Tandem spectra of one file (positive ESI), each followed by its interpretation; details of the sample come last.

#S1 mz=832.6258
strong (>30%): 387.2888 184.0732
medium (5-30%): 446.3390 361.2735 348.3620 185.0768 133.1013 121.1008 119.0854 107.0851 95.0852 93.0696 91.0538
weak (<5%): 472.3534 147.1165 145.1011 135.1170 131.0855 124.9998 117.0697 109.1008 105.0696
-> Low-mass fragments fit 133.1013 C10H13+, 121.1008 C9H13+, 119.0854 C9H11+, 107.0851 C8H11+, 95.0852 C7H11+, 93.0696 C7H9+, 91.0538 C7H7+. It comes off at 61.5 min.

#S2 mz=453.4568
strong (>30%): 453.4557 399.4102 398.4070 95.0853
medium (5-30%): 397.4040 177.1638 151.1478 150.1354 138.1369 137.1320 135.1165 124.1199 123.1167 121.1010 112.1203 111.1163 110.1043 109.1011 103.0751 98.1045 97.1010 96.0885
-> Low-mass fragments fit 151.1478 C11H19+, 137.1320 C10H17+, 135.1165 C10H15+, 123.1167 C9H15+, 121.1010 C9H13+, 111.1163 C8H15+, 109.1011 C8H13+, 103.0751 C5H11O2+, 97.1010 C7H13+, 95.0853 C7H11+. It comes off at 61.4 min.

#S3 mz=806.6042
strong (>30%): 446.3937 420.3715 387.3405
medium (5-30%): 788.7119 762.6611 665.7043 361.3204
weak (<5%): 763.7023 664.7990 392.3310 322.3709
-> Best ion formula, uncertain: C47H85NO7P+. A better scan would help confirm this. It comes off at 61.7 min.

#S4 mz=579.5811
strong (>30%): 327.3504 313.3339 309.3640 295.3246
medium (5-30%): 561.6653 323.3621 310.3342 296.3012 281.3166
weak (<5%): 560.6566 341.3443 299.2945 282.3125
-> The ion is C37H75N2O2+. A better scan would help confirm this. It comes off at 61.6 min.

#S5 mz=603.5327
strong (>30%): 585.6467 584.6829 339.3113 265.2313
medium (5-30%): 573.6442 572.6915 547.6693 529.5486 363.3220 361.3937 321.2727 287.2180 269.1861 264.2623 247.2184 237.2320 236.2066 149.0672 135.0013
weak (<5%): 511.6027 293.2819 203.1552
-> Best ion formula, uncertain: C39H71O4+. A better scan would help confirm this. Some main peaks are unassigned, so the spectrum may be mixed. It comes off at 61.7 min.

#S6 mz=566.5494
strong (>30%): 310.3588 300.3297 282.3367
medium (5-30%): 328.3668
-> The ion is C36H72NO3+. A better scan would help confirm this. Some main peaks are unassigned, so the spectrum may be mixed. It comes off at 61.7 min.

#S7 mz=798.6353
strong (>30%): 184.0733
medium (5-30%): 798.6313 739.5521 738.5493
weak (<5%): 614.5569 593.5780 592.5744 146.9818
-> Tentatively the lipid PC O-38:3 (C46H88NO7P, [M+H]+). A better scan would help confirm this. It comes off at 61.5 min.
Annotated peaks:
- 798.6313 C46H89NO7P+ (precursor)
- 184.0733 C5H15NO4P+

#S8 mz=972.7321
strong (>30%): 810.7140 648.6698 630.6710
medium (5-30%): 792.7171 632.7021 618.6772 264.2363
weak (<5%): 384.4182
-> The ion is C54H102NO13+. A better scan would help confirm this. It comes off at 61.6 min.

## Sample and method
Organism or sample type: Homo sapiens
MS platform: LTQ Orbitrap Velos
This injection: treatment: MERS-CoV delta35 mutant infection; time: 7 hours; material: Calu-3 2B4 cells; method: lipidomics, positive mode
Dataset: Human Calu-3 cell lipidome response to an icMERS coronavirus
